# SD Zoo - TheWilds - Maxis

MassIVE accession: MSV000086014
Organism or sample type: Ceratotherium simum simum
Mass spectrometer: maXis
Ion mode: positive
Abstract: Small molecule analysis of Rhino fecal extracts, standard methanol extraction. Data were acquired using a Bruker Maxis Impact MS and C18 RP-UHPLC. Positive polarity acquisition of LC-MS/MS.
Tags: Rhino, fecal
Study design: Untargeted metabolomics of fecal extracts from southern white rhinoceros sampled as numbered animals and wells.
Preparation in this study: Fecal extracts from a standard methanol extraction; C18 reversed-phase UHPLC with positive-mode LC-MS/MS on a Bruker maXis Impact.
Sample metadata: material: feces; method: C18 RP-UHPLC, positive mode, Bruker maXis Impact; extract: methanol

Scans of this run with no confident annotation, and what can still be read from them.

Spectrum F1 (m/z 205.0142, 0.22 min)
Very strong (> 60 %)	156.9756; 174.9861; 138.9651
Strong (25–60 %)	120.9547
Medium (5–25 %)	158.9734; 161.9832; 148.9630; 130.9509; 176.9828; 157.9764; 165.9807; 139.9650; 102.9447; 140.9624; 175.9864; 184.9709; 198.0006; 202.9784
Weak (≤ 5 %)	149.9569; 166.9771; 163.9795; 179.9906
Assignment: Reads as inorganic or metal-containing ion. Estimated probability 0.80.

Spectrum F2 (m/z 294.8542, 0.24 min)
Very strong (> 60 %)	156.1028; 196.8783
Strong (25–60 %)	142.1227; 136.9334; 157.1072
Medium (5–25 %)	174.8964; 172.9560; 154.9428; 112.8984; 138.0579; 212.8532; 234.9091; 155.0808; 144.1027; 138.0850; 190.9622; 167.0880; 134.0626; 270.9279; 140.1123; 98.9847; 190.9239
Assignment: Reads as inorganic or metal-containing ion. A better scan would help confirm this. Estimated probability 0.78.

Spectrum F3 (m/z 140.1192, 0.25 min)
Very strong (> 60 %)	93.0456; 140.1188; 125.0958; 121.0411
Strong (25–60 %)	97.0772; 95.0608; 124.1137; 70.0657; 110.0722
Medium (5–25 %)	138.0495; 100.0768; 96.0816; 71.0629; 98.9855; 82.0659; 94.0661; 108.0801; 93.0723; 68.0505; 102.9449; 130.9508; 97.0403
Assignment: Best ion formula, uncertain: C7H14N3+.

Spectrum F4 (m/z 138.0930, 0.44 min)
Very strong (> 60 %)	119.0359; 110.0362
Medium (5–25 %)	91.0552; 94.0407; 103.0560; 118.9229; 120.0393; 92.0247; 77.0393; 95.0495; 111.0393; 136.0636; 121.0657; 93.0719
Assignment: The ion is C8H12NO+. Much of the strong signal is not assigned to this ion.

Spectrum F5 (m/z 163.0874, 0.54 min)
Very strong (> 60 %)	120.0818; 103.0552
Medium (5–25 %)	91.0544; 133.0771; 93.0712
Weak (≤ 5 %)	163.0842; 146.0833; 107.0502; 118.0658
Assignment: Likely Aminorex, NC1=NCC(c2ccccc2)O1 (C9H10N2O, [M+H]+). Estimated probability 0.73.
Structure candidates for C9H10N2O [M+H]+, most likely first: Aminorex, NC1=NCC(c2ccccc2)O1 (73%); 4-phenyl-4,5-dihydro-1,3-oxazol-2-amine, NC1=NC(c2ccccc2)CO1 (4%); other (23%)
Annotated peaks: 91.0544: C7H7+ benzyl/tropylium; 93.0712: C7H9+ (loss of C2H2N2O); 103.0552: C8H7+ (loss of CH4N2O); 120.0818: C8H10N+ (loss of HNCO); 133.0771: C8H9N2+ (loss of CH2O)

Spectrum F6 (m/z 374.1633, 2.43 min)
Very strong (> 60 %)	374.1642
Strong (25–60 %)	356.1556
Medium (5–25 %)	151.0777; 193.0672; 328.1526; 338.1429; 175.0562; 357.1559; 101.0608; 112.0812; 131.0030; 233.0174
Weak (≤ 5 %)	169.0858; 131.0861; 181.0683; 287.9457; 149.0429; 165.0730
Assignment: Best ion formula, uncertain: C17H28NO6S+. A better scan would help confirm this. Estimated probability 0.78.
Annotated peaks: 101.0608: C5H9O2+; 131.0861: C10H11+; 149.0429: C9H9S+; 151.0777: C9H11O2+; 165.0730: C10H13S+; 169.0858: C9H13O3+; 181.0683: C10H13OS+; 193.0672: C14H9O+; 338.1429: C17H24NO4S+ (loss of 2 H2O); 356.1556: C17H26NO5S+ (loss of H2O); 374.1642: C17H28NO6S+ (precursor)

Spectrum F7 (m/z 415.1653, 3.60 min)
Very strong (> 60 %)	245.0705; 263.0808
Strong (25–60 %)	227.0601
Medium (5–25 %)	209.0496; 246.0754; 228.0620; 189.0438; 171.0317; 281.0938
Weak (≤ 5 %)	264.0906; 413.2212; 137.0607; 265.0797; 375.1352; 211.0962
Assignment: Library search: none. Candidate ion formulas, none certain: C25H23N2O4+ (87% of fragment height).

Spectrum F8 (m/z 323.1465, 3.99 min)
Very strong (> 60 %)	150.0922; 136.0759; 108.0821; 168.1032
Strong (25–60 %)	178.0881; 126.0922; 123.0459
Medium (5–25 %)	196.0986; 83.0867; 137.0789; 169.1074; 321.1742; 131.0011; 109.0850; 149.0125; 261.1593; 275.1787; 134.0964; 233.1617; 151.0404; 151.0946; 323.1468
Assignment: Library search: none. Candidate ion formulas, none certain: C12H23N2O8+ (81% of fragment height). Small ions: 108.0821 C7H10N+, 83.0867 C6H11+.

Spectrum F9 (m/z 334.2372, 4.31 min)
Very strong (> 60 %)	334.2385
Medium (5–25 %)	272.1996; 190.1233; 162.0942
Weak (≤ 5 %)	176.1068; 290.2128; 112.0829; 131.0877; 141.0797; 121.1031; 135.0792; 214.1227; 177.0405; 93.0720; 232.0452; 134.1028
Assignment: The ion is C20H32NO3+. A better scan would help confirm this.

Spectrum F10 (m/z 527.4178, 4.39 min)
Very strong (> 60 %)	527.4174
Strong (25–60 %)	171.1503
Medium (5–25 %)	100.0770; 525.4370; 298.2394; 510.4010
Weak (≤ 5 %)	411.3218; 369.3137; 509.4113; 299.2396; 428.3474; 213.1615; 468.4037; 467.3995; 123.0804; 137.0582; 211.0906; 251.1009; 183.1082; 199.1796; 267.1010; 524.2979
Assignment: Best ion formula, uncertain: C28H55N4O5+. Estimated probability 0.51.
Annotated peaks: 100.0770: C5H10NO+; 123.0804: C8H11O+; 171.1503: C9H19N2O+; 213.1615: C11H21N2O2+; 298.2394: C17H32NO3+; 369.3137: C21H41N2O3+; 411.3218: C23H43N2O4+; 428.3474: C23H46N3O4+ (loss of C5H9NO); 467.3995: C26H51N4O3+ (loss of C2H4O2); 509.4113: C28H53N4O4+ (loss of H2O); 527.4174: C28H55N4O5+ (precursor)

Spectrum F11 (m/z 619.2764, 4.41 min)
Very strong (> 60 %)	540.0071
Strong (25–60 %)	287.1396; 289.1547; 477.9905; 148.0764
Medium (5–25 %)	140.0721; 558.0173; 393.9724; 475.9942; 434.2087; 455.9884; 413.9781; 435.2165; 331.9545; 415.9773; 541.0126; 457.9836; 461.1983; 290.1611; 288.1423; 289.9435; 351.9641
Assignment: Likely formula C33H38N4O8 ([M+H]+, ion C33H39N4O8+). Much of the strong signal is not assigned to this ion.

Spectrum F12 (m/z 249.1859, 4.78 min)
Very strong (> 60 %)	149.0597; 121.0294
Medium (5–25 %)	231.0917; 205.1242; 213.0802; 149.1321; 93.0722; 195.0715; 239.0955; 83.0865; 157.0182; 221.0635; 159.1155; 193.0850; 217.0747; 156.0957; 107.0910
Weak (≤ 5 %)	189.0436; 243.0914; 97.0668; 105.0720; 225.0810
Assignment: Best ion formula, uncertain: C16H25O2+. Estimated probability 0.75.
Annotated peaks: 83.0865: C6H11+; 97.0668: C6H9O+; 121.0294: C7H5O2+; 149.0597: C9H9O2+; 149.1321: C11H17+; 205.1242: C13H17O2+ (loss of C3H8)

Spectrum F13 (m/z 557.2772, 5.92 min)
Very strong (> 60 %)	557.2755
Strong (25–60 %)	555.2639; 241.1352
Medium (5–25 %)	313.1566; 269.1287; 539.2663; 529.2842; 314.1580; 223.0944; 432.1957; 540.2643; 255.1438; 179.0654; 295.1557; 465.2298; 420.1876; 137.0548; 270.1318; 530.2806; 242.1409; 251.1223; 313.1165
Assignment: Best ion formula, uncertain: C32H37N4O5+. A better scan would help confirm this. Estimated probability 0.78.
Annotated peaks: 241.1352: C15H17N2O+; 269.1287: C16H17N2O2+; 313.1566: C18H21N2O3+; 465.2298: C29H29N4O2+ (loss of C3H8O3); 529.2842: C31H37N4O4+ (loss of CO); 539.2663: C32H35N4O4+ (loss of H2O); 557.2755: C32H37N4O5+ (precursor)

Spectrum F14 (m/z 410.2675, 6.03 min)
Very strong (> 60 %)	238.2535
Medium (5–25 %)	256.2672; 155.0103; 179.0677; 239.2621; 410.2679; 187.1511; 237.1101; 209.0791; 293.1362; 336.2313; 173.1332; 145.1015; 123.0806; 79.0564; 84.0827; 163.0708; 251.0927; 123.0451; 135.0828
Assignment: Likely formula C19H40NO6P ([M+H]+, ion C19H41NO6P+). Estimated probability 0.76.
Annotated peaks: 84.0827: C5H10N+; 123.0806: C8H11O+; 145.1015: C11H13+; 155.0103: C3H8O5P+; 173.1332: C13H17+; 238.2535: C16H32N+; 256.2672: C16H34NO+; 336.2313: C16H35NO4P+ (loss of C3H6O2); 410.2679: C19H41NO6P+ (precursor)

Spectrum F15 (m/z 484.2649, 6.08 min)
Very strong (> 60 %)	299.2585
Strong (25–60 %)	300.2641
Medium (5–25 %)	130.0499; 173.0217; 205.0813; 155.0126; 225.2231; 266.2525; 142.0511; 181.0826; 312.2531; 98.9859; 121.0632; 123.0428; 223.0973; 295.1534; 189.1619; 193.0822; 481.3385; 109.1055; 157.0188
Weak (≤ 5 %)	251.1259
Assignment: Tentatively the lipid LPS 15:0 (C21H42NO9P, [M+H]+). Estimated probability 0.63.
Annotated peaks: 98.9859: H4O4P+; 130.0499: C5H8NO3+; 142.0511: C6H8NO3+; 173.0217: C3H10O6P+; 223.0973: C12H15O4+; 225.2231: C15H29O+; 299.2585: C18H35O3+; 312.2531: C18H34NO3+

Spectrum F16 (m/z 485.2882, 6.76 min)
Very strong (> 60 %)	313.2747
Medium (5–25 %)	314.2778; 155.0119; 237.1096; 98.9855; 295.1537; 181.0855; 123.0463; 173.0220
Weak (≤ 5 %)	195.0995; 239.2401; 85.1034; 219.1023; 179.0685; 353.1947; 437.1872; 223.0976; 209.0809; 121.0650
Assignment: Likely the lipid LPG 16:0 (C22H45O9P, [M+H]+). Estimated probability 0.83.
Annotated peaks: 98.9855: H4O4P+; 155.0119: C3H8O5P+; 173.0220: C3H10O6P+; 181.0855: C10H13O3+; 239.2401: C16H31O+; 313.2747: C19H37O3+

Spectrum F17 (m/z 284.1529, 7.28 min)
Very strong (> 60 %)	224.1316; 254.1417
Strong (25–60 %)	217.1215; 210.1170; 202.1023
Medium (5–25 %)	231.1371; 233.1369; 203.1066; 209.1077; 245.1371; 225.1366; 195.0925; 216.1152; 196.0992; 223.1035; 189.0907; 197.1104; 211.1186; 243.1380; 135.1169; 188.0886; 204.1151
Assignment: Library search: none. Formula: undetermined. Neutral losses: CH2O to 254.1417, C2H4O2 to 224.1316.

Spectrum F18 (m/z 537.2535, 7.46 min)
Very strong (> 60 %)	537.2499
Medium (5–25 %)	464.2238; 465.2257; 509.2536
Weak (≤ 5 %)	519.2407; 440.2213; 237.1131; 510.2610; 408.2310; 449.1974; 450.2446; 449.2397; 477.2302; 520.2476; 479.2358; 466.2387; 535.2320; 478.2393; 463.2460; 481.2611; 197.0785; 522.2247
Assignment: Likely formula C32H32N4O4 ([M+H]+, ion C32H33N4O4+). Class: Tetrapyrroles and derivatives. Estimated probability 0.77.
Structure candidates for C32H32N4O4 [M+H]+, most likely first: C=Cc1c(C)c2cc3nc(cc4[nH]c(cc5nc(cc1[nH]2)C(C)=C5CC)c(C)c4C(=O)O)C(CCC(=O)O)=C3C (10%); CCC1=C(C)C2=CC3=NC(=CC4=NC(=CC5=NC(=CC1=N2)C(C)=C5)C(C)=C4CCC(=O)O)C(CCC(=O)O)=C3C (6%); other (84%)
Annotated peaks: 440.2213: C29H30NO3+ (loss of C3H3N3O); 449.1974: C28H25N4O2+ (loss of C4H8O2); 449.2397: C29H29N4O+ (loss of C3H4O3); 464.2238: C31H30NO3+ (loss of CH3N3O); 466.2387: C31H32NO3+ (loss of CHN3O); 477.2302: C30H29N4O2+ (loss of C2H4O2); 479.2358: C31H31N2O3+ (loss of CH2N2O); 481.2611: C30H33N4O2+ (loss of C2O2); 509.2536: C31H33N4O3+ (loss of CO); 519.2407: C32H31N4O3+ (loss of H2O); 537.2499: C32H33N4O4+ (precursor)

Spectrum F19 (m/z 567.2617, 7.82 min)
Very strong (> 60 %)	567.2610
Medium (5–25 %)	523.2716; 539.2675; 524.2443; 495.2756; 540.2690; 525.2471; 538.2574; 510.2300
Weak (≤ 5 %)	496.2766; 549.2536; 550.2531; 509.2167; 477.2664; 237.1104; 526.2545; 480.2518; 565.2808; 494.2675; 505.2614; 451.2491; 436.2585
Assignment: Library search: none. Candidate ion formulas, none certain: C30H40NaO9+ (86% of fragment height). Neutral losses: H2O to 549.2536, CO to 539.2675, CO2 to 523.2716.

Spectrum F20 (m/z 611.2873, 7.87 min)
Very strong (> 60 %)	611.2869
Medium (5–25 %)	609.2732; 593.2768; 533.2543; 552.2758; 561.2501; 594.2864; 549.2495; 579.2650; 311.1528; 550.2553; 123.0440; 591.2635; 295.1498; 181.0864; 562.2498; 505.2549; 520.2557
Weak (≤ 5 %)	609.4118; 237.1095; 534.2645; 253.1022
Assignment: Best ion formula, uncertain: C35H39N4O6+. Class: Tetrapyrroles and derivatives. Estimated probability 0.56.
Structure candidates for C35H38N4O6 [M+H]+, most likely first: CCc1c2[nH]c(c1C)C=C1NC(=C3c4[nH]c(c(C)c4C(=O)C3C(=O)OC)C=c3[nH]c(c(C=O)c3CC)=C2)C(CCC(=O)O)C1C (14%); other (86%)
Annotated peaks: 181.0864: C10H13O3+; 253.1022: C20H13+; 295.1498: C23H19+; 505.2549: C33H33N2O3+; 520.2557: C34H34NO4+ (loss of CH5N3O2); 549.2495: C33H33N4O4+ (loss of C2H6O2); 561.2501: C34H33N4O4+ (loss of CH6O2); 579.2650: C34H35N4O5+ (loss of CH4O); 593.2768: C35H37N4O5+ (loss of H2O); 611.2869: C35H39N4O6+ (precursor)

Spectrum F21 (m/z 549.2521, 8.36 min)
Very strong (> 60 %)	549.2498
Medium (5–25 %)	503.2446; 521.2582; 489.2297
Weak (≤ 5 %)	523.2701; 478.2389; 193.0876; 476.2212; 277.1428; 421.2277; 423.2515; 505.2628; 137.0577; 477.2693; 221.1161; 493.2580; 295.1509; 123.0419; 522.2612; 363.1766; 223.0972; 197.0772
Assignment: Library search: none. Formula: undetermined. Neutral losses: CO to 521.2582, CO2 to 505.2628, C2H4O2 to 489.2297.

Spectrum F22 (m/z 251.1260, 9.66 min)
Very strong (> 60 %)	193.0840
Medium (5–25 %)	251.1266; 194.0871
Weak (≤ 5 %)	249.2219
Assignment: Best ion formula, uncertain: C12H20NaO4+. Estimated probability 0.88.
Annotated peaks: 193.0840: C9H14NaO3+ (loss of C3H6O); 251.1266: C12H20NaO4+ (precursor)

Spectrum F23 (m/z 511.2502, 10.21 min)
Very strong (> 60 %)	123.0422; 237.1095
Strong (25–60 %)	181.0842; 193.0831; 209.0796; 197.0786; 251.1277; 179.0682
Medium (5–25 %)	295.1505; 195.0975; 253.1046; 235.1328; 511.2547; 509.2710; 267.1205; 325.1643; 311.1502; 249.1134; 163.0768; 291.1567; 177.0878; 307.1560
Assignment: Best ion formula, uncertain: C22H35N6O8+. This spectrum alone may not be enough to confirm it. Estimated probability 0.62.
Structure candidates for C22H34N6O8 [M+H]+, most likely first: CC(NC(=O)C1CCCN1C(=O)CNC(=O)C1CC(O)CN1C(=O)C1CCCN1C(=O)CN)C(=O)O (39%); other (61%)
Annotated peaks: 163.0768: C10H11O2+; 511.2547: C22H35N6O8+ (precursor)

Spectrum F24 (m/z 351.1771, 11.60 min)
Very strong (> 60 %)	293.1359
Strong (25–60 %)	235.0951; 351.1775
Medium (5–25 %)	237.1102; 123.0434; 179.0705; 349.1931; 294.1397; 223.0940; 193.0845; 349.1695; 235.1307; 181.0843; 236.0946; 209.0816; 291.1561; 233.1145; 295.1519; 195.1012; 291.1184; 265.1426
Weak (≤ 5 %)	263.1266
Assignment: Likely formula C17H28O6 ([M+Na]+, ion C17H28NaO6+). Estimated probability 0.84.
Annotated peaks: 181.0843: C8H14NaO3+; 193.0845: C9H14NaO3+; 223.0940: C10H16NaO4+; 233.1145: C12H18NaO3+; 235.0951: C11H16NaO4+; 235.1307: C12H20NaO3+; 263.1266: C13H20NaO4+ (loss of C4H8O2); 291.1561: C15H24NaO4+ (loss of C2H4O2); 293.1359: C14H22NaO5+ (loss of C3H6O); 295.1519: C14H24NaO5+ (loss of C3H4O); 351.1775: C17H28NaO6+ (precursor)
